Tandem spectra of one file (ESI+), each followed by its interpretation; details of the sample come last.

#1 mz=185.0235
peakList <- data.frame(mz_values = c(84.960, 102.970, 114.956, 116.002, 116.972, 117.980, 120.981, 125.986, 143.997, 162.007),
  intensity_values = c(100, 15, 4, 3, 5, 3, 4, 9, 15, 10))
Likely calcium adduct ion: CaC5H9N2O3+. Confidence 0.93. Eluted at 4.3 min.

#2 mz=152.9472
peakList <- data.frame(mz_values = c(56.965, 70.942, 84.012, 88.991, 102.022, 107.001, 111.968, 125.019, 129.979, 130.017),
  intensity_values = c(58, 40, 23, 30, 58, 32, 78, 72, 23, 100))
No confident formula. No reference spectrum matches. Eluted at 4.3 min.

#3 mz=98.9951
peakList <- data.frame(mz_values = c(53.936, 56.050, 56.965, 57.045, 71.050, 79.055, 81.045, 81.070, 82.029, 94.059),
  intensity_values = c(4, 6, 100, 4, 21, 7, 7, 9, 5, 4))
Reads as inorganic or metal-containing ion. A better scan would help confirm this. Confidence 0.78. Eluted at 4.3 min.

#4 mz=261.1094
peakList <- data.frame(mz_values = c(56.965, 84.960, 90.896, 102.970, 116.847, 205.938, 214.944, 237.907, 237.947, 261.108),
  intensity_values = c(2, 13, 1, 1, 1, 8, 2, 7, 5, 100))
Reads as inorganic or metal-containing ion. Confidence 0.80. Eluted at 4.3 min.

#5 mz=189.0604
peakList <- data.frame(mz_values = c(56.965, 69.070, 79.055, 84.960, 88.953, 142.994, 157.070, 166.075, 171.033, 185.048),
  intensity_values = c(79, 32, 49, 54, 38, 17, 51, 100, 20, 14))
Fragments with one fitting formula: 79.055 C6H7+, 69.070 C5H9+. No confident formula. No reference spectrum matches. Eluted at 4.3 min.

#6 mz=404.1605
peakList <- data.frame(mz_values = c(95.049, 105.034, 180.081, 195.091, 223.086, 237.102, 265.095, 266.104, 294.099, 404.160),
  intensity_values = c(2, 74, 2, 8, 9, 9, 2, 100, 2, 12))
Tentative formulas, best first: C23H22N3O4+ 0.80. The first would be C23H21N3O4 as [M+H]+. Under C23H22N3O4+: fragments: 237.102 C15H13N2O+, 223.086 C14H11N2O+, 195.091 C13H11N2+, 105.034 C7H5O+. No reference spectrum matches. Eluted at 4.3 min.

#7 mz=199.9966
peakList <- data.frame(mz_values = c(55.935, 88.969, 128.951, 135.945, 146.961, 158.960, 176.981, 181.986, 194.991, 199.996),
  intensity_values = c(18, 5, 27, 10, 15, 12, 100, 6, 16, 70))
Reads as inorganic or metal-containing ion. Confidence 0.80. Eluted at 4.4 min.

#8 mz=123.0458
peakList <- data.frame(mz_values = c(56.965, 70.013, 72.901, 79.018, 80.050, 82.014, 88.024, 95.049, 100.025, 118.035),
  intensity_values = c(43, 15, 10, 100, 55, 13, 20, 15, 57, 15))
Fragments with one fitting formula: 95.049 C6H7O+, 79.018 C5H3O+. No confident formula. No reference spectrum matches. Eluted at 4.4 min.

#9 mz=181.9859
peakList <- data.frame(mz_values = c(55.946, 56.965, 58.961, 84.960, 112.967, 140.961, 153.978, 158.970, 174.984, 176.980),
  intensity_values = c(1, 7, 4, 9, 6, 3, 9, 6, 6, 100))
Reads as inorganic or metal-containing ion. Confidence 0.80. Eluted at 4.4 min.

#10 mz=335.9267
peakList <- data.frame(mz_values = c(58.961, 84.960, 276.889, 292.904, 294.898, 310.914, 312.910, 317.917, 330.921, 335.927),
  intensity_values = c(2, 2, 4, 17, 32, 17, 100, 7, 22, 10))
Reads as inorganic or metal-containing ion. Confidence 0.80. Eluted at 4.4 min.

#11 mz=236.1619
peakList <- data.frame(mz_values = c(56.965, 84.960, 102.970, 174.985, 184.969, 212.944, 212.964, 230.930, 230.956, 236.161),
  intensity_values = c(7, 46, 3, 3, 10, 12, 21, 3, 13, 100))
Reads as inorganic or metal-containing ion. Confidence 0.80. Eluted at 4.4 min.

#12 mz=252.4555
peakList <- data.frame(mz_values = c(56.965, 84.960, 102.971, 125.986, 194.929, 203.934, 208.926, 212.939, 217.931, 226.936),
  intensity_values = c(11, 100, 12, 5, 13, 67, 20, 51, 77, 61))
Reads as inorganic or metal-containing ion. Confidence 0.80. Eluted at 4.4 min.

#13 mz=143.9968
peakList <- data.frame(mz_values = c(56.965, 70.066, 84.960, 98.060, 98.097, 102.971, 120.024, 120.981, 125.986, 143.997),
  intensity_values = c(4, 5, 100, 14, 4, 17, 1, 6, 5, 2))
Likely calcium adduct ion: CaC4H5N2Na+. Confidence 0.80. Eluted at 4.4 min.

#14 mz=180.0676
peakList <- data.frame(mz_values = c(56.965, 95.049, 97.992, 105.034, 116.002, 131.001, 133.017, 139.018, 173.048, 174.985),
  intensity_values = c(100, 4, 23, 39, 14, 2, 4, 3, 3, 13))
Likely calcium adduct ion: CaC6H15NONa+. Confidence 0.58. Eluted at 4.5 min.

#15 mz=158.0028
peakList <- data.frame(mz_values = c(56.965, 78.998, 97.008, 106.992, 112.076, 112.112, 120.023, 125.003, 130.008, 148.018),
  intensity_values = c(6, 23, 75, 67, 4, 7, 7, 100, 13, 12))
Mass differences fit CO to 130.008. No confident formula. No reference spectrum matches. Eluted at 4.5 min.

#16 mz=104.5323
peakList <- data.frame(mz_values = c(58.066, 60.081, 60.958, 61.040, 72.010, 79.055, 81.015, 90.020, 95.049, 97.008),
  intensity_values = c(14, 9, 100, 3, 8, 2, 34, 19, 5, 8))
No confident formula. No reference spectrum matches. Eluted at 4.5 min.

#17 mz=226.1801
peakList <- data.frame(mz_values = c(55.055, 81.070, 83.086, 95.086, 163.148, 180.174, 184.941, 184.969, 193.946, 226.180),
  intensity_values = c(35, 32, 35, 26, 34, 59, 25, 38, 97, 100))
Ion formula C13H24NO2+; adduct and structure open. Confidence 0.98. Eluted at 4.5 min.
Fragment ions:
- 55.055 = C4H7+
- 81.070 = C6H9+
- 83.086 = C6H11+
- 95.086 = C7H11+
- 163.148 = C12H19+ (loss of CH5NO2)
- 180.174 = C12H22N+ (loss of CH2O2)
- 226.180 = C13H24NO2+ (precursor)

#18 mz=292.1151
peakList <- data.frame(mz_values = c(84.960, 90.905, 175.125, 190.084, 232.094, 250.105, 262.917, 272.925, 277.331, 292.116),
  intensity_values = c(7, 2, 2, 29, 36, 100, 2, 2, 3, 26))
Mass differences fit C2H2O to 250.105, C2H4O2 to 232.094. Tentative formulas, best first: C13H19NNaO5+ 0.09. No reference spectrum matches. Eluted at 4.5 min.

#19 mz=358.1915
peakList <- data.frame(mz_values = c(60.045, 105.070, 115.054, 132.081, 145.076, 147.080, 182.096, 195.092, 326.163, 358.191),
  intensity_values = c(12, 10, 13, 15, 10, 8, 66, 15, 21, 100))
Likely formula C23H23N3O ([M+H]+, ion C23H24N3O+). Confidence 0.89. Eluted at 4.6 min.
Fragment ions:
- 60.045 = C2H6NO+
- 105.070 = C8H9+
- 115.054 = C9H7+
- 132.081 = C9H10N+
- 145.076 = C9H9N2+
- 147.080 = C10H11O+
- 182.096 = C13H12N+
- 195.092 = C13H11N2+
- 358.191 = C23H24N3O+ (precursor)

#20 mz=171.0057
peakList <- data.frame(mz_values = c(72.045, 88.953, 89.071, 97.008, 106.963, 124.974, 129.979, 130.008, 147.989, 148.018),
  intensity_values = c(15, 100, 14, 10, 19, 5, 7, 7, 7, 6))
No confident formula. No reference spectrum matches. Eluted at 4.6 min.

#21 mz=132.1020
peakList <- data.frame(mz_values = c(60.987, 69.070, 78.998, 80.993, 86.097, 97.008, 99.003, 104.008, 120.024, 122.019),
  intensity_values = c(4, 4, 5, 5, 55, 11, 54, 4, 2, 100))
Ion formula C6H14NO2+; adduct and structure open. Much of the strong signal is not assigned to this ion. Eluted at 4.6 min.

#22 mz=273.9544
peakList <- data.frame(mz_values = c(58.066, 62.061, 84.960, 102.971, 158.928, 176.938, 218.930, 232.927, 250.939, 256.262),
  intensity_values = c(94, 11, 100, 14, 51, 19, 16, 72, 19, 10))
Reads as inorganic or metal-containing ion. Confidence 0.80. Eluted at 4.6 min.

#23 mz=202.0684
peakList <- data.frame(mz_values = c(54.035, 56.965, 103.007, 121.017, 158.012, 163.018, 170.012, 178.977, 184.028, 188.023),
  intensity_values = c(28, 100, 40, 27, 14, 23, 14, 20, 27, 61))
Likely calcium adduct ion: CaC6H16N3S+. Confidence 0.50. Eluted at 4.6 min.

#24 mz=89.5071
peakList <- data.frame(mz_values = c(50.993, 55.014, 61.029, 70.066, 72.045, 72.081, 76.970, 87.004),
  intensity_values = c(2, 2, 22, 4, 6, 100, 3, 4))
No confident formula. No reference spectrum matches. Eluted at 4.7 min.

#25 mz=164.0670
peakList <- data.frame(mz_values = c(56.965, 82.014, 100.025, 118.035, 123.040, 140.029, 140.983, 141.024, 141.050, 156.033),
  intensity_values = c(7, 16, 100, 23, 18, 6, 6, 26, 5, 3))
Likely magnesium adduct ion: MgC6H10N3O+. Confidence 0.56. Eluted at 4.7 min.

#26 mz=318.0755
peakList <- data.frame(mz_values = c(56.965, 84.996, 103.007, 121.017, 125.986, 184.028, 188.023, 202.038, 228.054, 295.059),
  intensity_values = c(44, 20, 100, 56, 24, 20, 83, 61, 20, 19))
Likely calcium adduct ion: CaC13H19O5Na+. Confidence 0.78. Eluted at 4.7 min.

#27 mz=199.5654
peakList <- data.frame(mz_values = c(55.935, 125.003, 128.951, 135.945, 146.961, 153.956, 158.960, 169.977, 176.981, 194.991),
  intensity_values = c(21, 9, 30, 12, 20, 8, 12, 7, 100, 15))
Reads as inorganic or metal-containing ion. Confidence 0.80. Eluted at 4.7 min.

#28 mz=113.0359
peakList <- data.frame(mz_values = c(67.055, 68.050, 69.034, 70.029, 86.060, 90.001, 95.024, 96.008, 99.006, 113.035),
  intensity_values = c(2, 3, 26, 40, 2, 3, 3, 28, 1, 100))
Tentatively Uracil, O=c1cc[nH]c(=O)[nH]1 (C4H4N2O2, [M+H]+). Confidence 0.52. Eluted at 4.7 min.
Fragment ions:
- 70.029 = C3H4NO+ (loss of HNCO)
- 95.024 = C4H3N2O+ (loss of H2O)
- 96.008 = C4H2NO2+ (loss of NH3)
- 113.035 = C4H5N2O2+ (precursor)
Candidates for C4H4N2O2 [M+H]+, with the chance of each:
- Uracil, O=c1cc[nH]c(=O)[nH]1 0.52
- something else 0.48

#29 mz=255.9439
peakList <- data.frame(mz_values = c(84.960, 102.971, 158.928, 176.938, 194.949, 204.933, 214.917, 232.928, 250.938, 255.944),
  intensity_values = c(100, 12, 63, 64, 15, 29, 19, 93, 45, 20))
Reads as inorganic or metal-containing ion. Confidence 0.80. Eluted at 4.7 min.

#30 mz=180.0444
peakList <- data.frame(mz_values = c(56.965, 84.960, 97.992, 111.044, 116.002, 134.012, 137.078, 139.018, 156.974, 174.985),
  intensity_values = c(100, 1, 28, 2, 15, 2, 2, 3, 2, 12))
Likely calcium adduct ion: CaC6H10N3O+. Confidence 0.59. Eluted at 4.7 min.

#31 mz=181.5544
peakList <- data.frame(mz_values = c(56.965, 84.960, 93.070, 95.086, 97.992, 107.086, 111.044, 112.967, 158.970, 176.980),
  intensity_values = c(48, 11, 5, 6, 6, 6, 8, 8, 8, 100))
Reads as inorganic or metal-containing ion. Confidence 0.80. Eluted at 4.7 min.

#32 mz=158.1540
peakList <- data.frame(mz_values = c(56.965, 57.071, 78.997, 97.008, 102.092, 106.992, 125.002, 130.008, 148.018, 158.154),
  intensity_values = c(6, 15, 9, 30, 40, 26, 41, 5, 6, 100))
Likely formula C9H19NO ([M+H]+, ion C9H20NO+). Eluted at 4.7 min.

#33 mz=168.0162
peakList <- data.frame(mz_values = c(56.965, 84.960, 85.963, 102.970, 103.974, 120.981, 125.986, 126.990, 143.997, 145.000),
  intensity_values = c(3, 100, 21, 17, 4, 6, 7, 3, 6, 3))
Reads as inorganic or metal-containing ion. Confidence 0.80. Eluted at 4.8 min.

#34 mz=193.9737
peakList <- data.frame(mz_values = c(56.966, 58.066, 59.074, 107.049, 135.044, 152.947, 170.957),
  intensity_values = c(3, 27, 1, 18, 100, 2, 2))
No confident formula. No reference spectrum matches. Eluted at 4.8 min.

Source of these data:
Acquired on: Q Exactive Plus
Study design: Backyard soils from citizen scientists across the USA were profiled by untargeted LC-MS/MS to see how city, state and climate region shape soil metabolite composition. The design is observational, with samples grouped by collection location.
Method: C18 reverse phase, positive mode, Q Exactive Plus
Material: backyard soil
State: OK
Extract: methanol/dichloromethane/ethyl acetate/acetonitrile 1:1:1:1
Setting: city: Oklahoma City
Title: Universtiy of Oklahoma USA soils 2019
Keywords: soil, citizen science
